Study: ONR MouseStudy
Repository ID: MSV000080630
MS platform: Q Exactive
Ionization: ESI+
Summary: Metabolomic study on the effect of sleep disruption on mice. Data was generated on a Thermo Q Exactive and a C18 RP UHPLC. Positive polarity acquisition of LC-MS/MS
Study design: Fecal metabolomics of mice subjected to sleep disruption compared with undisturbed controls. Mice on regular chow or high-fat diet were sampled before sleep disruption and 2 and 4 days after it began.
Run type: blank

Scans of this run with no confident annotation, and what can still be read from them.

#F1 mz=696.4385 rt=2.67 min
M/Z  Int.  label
87.044  2096  C4H7O2+
89.060  9999  C4H9O2+ (*CCOCCO)
90.063  292
131.070  365
133.086  6718  C6H13O3+ (*CCOCCOCCO)
177.112  1551  C8H17O4+ (*CCOCCOCCOCCO)
Assignment: [M+NH4]+ of C30H62O16, probably HO-PEG15-OH, OCCOCCOCCOCCOCCOCCOCCOCCOCCOCCOCCOCCOCCOCCOCCO. Likely class: Organooxygen compounds. (p = 0.89).
Possible structures for C30H62O16 [M+NH4]+ (probability): HO-PEG15-OH, OCCOCCOCCOCCOCCOCCOCCOCCOCCOCCOCCOCCOCCOCCOCCO (0.89); other (0.11)

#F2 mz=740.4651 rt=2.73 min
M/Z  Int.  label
64.978  575
87.044  2707  C4H7O2+
89.060  9999  C4H9O2+ (*CCOCCO)
107.044  632
133.086  6601  C6H13O3+ (*CCOCCOCCO)
177.113  770  C8H17O4+ (*CCOCCOCCOCCO)
313.247  657
467.888  609
600.056  754
611.534  623
Assignment: [M+NH4]+ of C32H66O17, probably HO-PEG16-OH, OCCOCCOCCOCCOCCOCCOCCOCCOCCOCCOCCOCCOCCOCCOCCOCCO. (p = 0.82).
Possible structures for C32H66O17 [M+NH4]+ (probability): HO-PEG16-OH, OCCOCCOCCOCCOCCOCCOCCOCCOCCOCCOCCOCCOCCOCCOCCOCCO (0.82); other (0.18)

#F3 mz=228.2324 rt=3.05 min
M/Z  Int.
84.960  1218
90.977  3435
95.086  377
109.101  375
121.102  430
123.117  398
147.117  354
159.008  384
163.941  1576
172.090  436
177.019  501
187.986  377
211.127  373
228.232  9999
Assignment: Ion formula probably C14H30NO+. This spectrum alone may not be enough to confirm it.

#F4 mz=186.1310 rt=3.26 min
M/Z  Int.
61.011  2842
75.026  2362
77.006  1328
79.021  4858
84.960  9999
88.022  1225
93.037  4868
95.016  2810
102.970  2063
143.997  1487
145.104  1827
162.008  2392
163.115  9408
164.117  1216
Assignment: No formula scored well. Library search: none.

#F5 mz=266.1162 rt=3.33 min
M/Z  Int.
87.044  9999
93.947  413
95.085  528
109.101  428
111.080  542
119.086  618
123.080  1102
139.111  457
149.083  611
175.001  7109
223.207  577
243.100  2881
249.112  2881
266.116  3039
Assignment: Small ions: 119.086 C9H11+, 95.085 C7H11+, 87.044 C4H7O2+. No formula scored well. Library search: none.

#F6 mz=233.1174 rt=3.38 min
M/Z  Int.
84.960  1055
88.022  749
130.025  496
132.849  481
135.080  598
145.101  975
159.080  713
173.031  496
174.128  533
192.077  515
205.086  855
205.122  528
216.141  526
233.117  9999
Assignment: Likely formula C14H16O3 ([M+H]+, ion C14H17O3+).

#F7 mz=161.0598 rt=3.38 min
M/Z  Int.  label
72.081  3979
84.960  6518
102.970  1066
113.964  1774
115.054  6869  C9H7+ (CH2O2 lost)
117.070  9999  C9H9+ (CO2 lost)
118.073  853
131.974  1355
133.065  3928  C9H9O+ (CO lost)
137.987  1062
138.986  1387
143.049  9394  C10H7O+ (H2O lost)
144.052  1579
161.060  8422  C10H9O2+ (precursor)
Assignment: Ion formula probably C10H9O2+. This spectrum alone may not be enough to confirm it. (p = 0.72)

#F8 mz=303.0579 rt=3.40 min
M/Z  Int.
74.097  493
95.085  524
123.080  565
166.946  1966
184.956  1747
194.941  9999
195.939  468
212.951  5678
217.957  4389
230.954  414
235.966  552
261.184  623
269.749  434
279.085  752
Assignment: Reads as inorganic or metal-containing ion. (p = 0.80)

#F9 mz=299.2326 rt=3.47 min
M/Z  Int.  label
55.018  1809  C3H3O+
69.070  2942  C5H9+
83.086  746  C6H11+
84.081  9999  C5H10N+
89.060  619
97.065  489  C6H9O+
112.076  579  C6H10NO+
129.102  3120  C6H13N2O+
130.086  688  C6H12NO2+
153.127  4846  C10H17O+
236.201  1804  C15H26NO+ (CH5NO2 lost)
263.211  2245  C16H27N2O+ (2 H2O lost)
281.222  2048  C16H29N2O2+ (H2O lost)
299.232  5458  C16H31N2O3+ (precursor)
Assignment: Probably FA 10:1 amide of lysine, C16H30N2O3, as [M+H]+. (p = 0.82)

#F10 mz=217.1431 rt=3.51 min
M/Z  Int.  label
57.070  1075  C4H9+
69.070  3708  C5H9+
80.948  3094
95.086  1338  C7H11+
97.065  1282  C6H9O+
107.085  1275  C8H11+
135.117  9999  C10H15+ (CH6O4 lost)
136.120  2099
153.128  4374  C10H17O+ (CH2O2 + H2O lost)
173.081  1262  C8H13O4+ (C3H8 lost)
176.147  1169
176.973  2254
194.941  2921
217.144  5637  C11H21O4+ (precursor)
Assignment: [M+H]+ of C11H20O4, probably Undecanedioic acid, O=C(O)CCCCCCCCCC(=O)O. Likely class: Fatty Acyls. (p = 0.79).
Possible structures for C11H20O4 [M+H]+ (probability): Undecanedioic acid, O=C(O)CCCCCCCCCC(=O)O (0.79); other (0.21)

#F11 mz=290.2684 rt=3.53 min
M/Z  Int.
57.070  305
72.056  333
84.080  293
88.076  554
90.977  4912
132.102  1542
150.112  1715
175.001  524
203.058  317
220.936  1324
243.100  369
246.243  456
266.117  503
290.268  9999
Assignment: Ion formula probably C16H36NO3+.

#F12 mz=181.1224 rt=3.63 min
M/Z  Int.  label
56.965  1589
95.086  589  C7H11+ (C4H6O2 lost)
97.991  1082
107.086  1124  C8H11+ (C3H6O2 lost)
111.968  776
116.002  554
121.065  1092  C8H9O+ (C3H8O lost)
121.101  965  C9H13+ (C2H4O2 lost)
123.080  833  C8H11O+ (C3H6O lost)
135.117  1817  C10H15+ (CH2O2 lost)
140.068  552
145.101  607  C11H13+ (2 H2O lost)
163.112  1448  C11H15O+ (H2O lost)
181.122  9999  C11H17O2+ (precursor)
Assignment: Tentatively Dihydroactinidiolide, CC1(C)CCCC2(C)OC(=O)C=C12 (C11H16O2, [M+H]+). (p = 0.58).
Possible structures for C11H16O2 [M+H]+ (probability): Dihydroactinidiolide, CC1(C)CCCC2(C)OC(=O)C=C12 (0.58); 6,6,8-trimethyl-2-oxabicyclo[3.3.1]non-7-en-3-one, CC1=CC(C)(C)C2CC(=O)OC1C2 (0.03); 5-(but-3-en-1-yl)-3-propylfuran-2(5H)-one, C=CCCC1C=C(CCC)C(=O)O1 (0.03); other (0.36)

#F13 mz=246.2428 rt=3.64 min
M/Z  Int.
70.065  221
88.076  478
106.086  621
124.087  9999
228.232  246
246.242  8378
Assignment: Ion formula probably C14H32NO2+.

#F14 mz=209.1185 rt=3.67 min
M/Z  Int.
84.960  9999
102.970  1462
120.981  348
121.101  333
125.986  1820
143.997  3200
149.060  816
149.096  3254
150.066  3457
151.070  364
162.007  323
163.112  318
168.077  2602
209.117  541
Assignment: Ion formula probably C12H17O3+. This spectrum alone may not be enough to confirm it. Much of the strong signal is not assigned to this ion.

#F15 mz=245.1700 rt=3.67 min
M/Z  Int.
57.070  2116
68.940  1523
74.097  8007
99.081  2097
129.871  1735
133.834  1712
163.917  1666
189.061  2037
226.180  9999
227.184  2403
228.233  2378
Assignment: Small ions: 99.081 C6H11O+, 74.097 C4H12N+, 57.070 C4H9+. No formula scored well. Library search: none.

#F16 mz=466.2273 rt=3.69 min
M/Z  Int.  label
64.978  1187
69.034  9999  C4H5O+
87.044  2232  C4H7O2+
129.164  327
140.970  317
144.135  350
155.070  4336  C8H11O3+
173.081  758  C8H13O4+
191.091  472  C8H15O5+
194.935  484
259.119  406  C12H19O6+
269.911  363
308.984  406
432.262  316
Assignment: Tentatively CC(O)CC(=O)OC(C)CC(=O)OC(C)CC(=O)OC(C)CC(=O)OC(C)CC(=O)O (C20H32O11, [M+NH4]+). (p = 0.66).
Possible structures for C20H32O11 [M+NH4]+ (probability): CC(O)CC(=O)OC(C)CC(=O)OC(C)CC(=O)OC(C)CC(=O)OC(C)CC(=O)O (0.66); other (0.34)

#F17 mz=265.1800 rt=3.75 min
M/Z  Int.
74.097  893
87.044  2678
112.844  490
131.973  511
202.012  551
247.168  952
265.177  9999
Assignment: Small ions: 87.044 C4H7O2+, 74.097 C4H12N+. No formula scored well. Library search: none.

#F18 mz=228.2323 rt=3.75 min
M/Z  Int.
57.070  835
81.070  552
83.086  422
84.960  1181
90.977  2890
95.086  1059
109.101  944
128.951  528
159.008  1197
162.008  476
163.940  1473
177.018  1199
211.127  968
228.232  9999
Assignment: Ion formula probably C14H30NO+. This spectrum alone may not be enough to confirm it.

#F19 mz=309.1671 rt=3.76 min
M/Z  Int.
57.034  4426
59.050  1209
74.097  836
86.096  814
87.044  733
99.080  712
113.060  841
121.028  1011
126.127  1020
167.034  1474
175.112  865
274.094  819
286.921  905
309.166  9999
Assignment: Small ions: 126.127 C8H16N+, 87.044 C4H7O2+, 86.096 C5H12N+, 74.097 C4H12N+, 59.050 C3H7O+, 57.034 C3H5O+. Possible markers: 86.096 (leucine or isoleucine immonium). No formula scored well. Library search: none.

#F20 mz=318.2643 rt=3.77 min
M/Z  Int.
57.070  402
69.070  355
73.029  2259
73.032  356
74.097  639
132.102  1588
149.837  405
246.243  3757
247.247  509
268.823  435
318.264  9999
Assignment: Formula candidates: C17H36NO4+, score 0.79. Assuming C17H36NO4+: fragment formulas: 246.243 C14H32NO2+, 132.102 C6H14NO2+, 74.097 C4H12N+, 73.029 C3H5O2+, 69.070 C5H9+, 57.070 C4H9+. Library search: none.

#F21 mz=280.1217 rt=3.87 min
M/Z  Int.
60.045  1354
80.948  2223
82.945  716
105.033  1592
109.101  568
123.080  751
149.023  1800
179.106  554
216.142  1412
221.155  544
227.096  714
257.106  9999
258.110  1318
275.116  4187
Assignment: Small ions: 109.101 C8H13+, 60.045 C2H6NO+. No formula scored well. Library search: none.

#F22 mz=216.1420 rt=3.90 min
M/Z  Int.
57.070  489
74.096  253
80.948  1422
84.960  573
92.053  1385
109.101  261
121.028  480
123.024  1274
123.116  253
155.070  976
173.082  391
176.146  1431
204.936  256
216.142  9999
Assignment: Small ions: 123.116 C9H15+, 109.101 C8H13+, 74.096 C4H12N+, 57.070 C4H9+. No formula scored well. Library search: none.

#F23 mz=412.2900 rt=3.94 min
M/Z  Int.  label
58.961  316
59.050  9999  C3H7O+
69.045  335
87.044  3239  C4H7O2+
117.091  3159  C6H13O2+
164.980  302
175.133  1271  C9H19O3+
393.294  501
Assignment: Ion formula probably C19H42NO8+. (p = 0.66).
Possible structures for C19H38O8 [M+NH4]+ (probability): CC(COC(C)COC(C)COC(C)COC(C)COC(C)CO)OC=O (in silico) (0.10); CC(O)COC(C)COC(C)COC(C)COC(C)COC(C)COC=O (in silico) (0.06); other (0.84)

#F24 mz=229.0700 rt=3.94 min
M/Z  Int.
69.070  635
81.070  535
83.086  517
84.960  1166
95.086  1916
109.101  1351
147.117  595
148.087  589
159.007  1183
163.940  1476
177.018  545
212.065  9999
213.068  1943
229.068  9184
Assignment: Small ions: 95.086 C7H11+, 83.086 C6H11+, 81.070 C6H9+, 69.070 C5H9+. No formula scored well. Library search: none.

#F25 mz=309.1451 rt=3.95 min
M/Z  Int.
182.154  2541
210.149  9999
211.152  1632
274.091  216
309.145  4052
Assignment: Formula candidates: C15H21N2O5+, score 0.18. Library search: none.

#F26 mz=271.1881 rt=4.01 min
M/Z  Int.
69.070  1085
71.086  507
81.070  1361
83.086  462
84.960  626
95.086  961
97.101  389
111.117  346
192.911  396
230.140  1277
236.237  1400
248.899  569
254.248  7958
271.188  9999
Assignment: The ion is C13H28NaO4+. Another ion of the same compound would help confirm this.

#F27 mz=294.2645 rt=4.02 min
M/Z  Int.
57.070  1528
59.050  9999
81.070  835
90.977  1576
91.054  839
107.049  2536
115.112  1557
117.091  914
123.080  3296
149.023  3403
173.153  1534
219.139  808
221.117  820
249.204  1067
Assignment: Small ions: 91.054 C7H7+, 81.070 C6H9+, 59.050 C3H7O+, 57.070 C4H9+. No formula scored well. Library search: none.

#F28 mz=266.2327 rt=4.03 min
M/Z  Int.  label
57.070  1363  C4H9+
59.050  9999  C3H7O+
60.053  261
81.070  202
87.044  735  C4H7O2+
95.085  373
109.102  280
115.112  1155  C7H15O+
117.091  314
147.117  227
173.154  646  C10H21O2+ (C3H11NO2 lost)
234.149  929
249.184  209
249.206  229
Assignment: Tentatively Tri(propylene glycol) butyl ether, CCCCOCC(C)OCC(C)OCC(C)O or a related isomer (C13H28O4, [M+NH4]+). Likely class: Organooxygen compounds. (p = 0.55).
Possible structures for C13H28O4 [M+NH4]+ (probability): Tri(propylene glycol) butyl ether, CCCCOCC(C)OCC(C)OCC(C)O (0.37); 3-[3-(3-butoxypropoxy)propoxy]propan-1-ol, CCCCOCCCOCCCOCCCO (0.14); other (0.49)

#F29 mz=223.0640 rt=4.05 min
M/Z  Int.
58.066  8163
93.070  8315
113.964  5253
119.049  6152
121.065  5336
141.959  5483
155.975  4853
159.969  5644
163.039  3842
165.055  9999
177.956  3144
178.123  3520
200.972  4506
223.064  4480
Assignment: Small ions: 93.070 C7H9+, 58.066 C3H8N+. No formula scored well. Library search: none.
